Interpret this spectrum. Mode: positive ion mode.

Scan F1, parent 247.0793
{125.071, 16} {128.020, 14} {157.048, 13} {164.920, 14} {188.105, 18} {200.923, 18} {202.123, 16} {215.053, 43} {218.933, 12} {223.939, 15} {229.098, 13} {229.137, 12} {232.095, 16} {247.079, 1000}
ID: Precursor loses CH4O to 215.053. Fragments with one fitting formula: 125.071 C6H9N2O+. No confident formula. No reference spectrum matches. It comes off at 47 s.

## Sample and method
Source given for the study: environmental samples
Mass spectrometer: Q Exactive
Material: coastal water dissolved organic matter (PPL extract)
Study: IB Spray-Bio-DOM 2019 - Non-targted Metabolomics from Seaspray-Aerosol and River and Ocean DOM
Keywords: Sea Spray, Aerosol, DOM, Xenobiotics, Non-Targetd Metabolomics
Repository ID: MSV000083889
